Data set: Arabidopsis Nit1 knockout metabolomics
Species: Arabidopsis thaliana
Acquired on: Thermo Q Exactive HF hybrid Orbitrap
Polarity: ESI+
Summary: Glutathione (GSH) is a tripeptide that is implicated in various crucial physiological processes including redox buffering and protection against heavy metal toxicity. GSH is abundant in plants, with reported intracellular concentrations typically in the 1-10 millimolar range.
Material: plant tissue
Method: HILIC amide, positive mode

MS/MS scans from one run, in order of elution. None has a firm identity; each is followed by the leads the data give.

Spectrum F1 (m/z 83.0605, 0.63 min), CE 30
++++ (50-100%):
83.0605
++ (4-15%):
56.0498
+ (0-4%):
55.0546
Likely formula C4H6N2 ([M+H]+, ion C4H7N2+). Estimated probability 0.93.
Structure candidates for C4H6N2 [M+H]+, most likely first: 9% Fomepizole, Cc1cn[nH]c1; 5% 4-methylimidazole, Cc1cnc[nH]1; 4% N-methylpyrazole, Cn1cccn1; 3% 5-methyl-1H-pyrazole, Cc1ccn[nH]1; 3% 1-Methylimidazole, Cn1ccnc1; 76% not listed
Fragment ions: 83.0605 C4H7N2+ precursor; 56.0498 C3H6N+ loss of HCN

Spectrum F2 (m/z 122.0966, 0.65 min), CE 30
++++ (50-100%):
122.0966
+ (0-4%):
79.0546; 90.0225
Ion formula C8H12N+; adduct and structure open. This scan alone may not settle the call. Estimated probability 0.97.
Fragment ions: 122.0966 C8H12N+ precursor; 79.0546 C6H7+ loss of C2H5N

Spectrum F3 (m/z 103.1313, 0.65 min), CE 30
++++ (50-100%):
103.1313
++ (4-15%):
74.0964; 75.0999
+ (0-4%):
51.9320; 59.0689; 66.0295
Ion formula C6H16N+; adduct and structure open. The selected precursor is its M+1 isotope peak.

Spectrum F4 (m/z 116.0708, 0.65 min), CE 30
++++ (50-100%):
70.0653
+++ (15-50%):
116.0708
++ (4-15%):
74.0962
Likely Proline, O=C(O)C1CCCN1 or a close isomer (C5H9NO2, [M+H]+). Likely class: Carboxylic acids and derivatives. Estimated probability 0.79.
Structure candidates for C5H9NO2 [M+H]+, most likely first: 43% Proline, O=C(O)C1CCCN1; 3% 2-(prop-1-enylamino)acetic acid, CC=CNCC(=O)O; 54% not listed
Fragment ions: 116.0708 C5H10NO2+ precursor; 70.0653 C4H8N+ loss of CH2O2

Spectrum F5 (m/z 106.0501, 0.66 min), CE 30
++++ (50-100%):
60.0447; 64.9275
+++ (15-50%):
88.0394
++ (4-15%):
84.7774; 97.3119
Likely formula C3H7NO3 ([M+H]+, ion C3H8NO3+). Likely class: Carboxylic acids and derivatives. Estimated probability 0.96.
Structure candidates for C3H7NO3 [M+H]+, most likely first: 40% SERINE, NC(CO)C(=O)O; 60% not listed
Fragment ions: 88.0394 C3H6NO2+ loss of H2O; 60.0447 C2H6NO+ loss of CH2O2

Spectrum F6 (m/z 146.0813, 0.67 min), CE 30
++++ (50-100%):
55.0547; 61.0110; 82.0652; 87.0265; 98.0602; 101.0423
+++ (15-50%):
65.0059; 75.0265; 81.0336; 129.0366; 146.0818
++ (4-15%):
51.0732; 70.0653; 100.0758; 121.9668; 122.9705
[M+H]+ of C6H11NO3; a weak lead is N-Isobutyrylglycine, CC(C)C(=O)NCC(=O)O or something close to it. The spectrum may be mixed.

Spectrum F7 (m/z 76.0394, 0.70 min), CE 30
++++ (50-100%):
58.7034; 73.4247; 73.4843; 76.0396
Tentative composition C2H6NO2+. This scan alone may not settle the call. Much of the strong signal is not assigned to this ion.

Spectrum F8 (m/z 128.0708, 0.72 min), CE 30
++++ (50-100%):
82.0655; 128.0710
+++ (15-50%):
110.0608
Likely formula C6H9NO2 ([M+H]+, ion C6H10NO2+). This scan alone may not settle the call. Estimated probability 0.78.
Fragment ions: 128.0710 C6H10NO2+ precursor; 110.0608 C6H8NO+ loss of H2O; 82.0655 C5H8N+ loss of CH2O2

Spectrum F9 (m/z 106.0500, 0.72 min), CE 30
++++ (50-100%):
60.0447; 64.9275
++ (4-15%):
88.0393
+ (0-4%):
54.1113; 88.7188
Likely formula C3H7NO3 ([M+H]+, ion C3H8NO3+). Likely class: Carboxylic acids and derivatives. Estimated probability 0.97.
Structure candidates for C3H7NO3 [M+H]+, most likely first: 41% SERINE, NC(CO)C(=O)O; 59% not listed
Fragment ions: 88.0393 C3H6NO2+ loss of H2O; 60.0447 C2H6NO+ loss of CH2O2

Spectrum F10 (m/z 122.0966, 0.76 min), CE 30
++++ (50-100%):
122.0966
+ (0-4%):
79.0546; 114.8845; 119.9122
Ion formula C8H12N+; adduct and structure open.

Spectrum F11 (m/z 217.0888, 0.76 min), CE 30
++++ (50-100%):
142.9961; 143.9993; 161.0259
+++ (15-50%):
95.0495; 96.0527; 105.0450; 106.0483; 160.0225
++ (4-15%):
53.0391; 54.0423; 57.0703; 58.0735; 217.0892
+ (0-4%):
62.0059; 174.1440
Probably not a sample metabolite as such: magnesium adduct ion, MgC4H16N3O4Na+. Estimated probability 0.55.

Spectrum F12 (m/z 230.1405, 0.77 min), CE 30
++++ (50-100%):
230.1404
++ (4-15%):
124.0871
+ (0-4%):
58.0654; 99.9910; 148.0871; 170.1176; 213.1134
Ion formula C12H16N5+; adduct and structure open. Likely class: Diazines. This scan alone may not settle the call. Estimated probability 0.92.
Fragment ions: 230.1404 C12H16N5+ precursor; 213.1134 C12H13N4+ loss of NH3; 148.0871 C8H10N3+ loss of C4H6N2; 124.0871 C6H10N3+; 58.0654 C3H8N+

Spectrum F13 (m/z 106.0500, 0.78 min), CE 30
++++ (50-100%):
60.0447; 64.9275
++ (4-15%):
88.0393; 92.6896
Likely formula C3H7NO3 ([M+H]+, ion C3H8NO3+). Likely class: Carboxylic acids and derivatives. Estimated probability 0.97.
Structure candidates for C3H7NO3 [M+H]+, most likely first: 40% SERINE, NC(CO)C(=O)O; 60% not listed
Fragment ions: 88.0393 C3H6NO2+ loss of H2O; 60.0447 C2H6NO+ loss of CH2O2

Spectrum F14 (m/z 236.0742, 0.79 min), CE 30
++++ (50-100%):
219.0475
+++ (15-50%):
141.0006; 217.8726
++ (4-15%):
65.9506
Ion formula C12H14NO2S+; adduct and structure open. This scan alone may not settle the call. Estimated probability 0.98.
Fragment ions: 219.0475 C12H11O2S+ loss of NH3; 141.0006 C6H5O2S+ loss of C6H9N

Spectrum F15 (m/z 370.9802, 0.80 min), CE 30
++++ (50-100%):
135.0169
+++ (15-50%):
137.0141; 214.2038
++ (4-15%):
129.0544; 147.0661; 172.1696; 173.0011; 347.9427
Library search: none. No formula scored well. Fragments with one fitting formula: 129.0544 C6H9O3+.
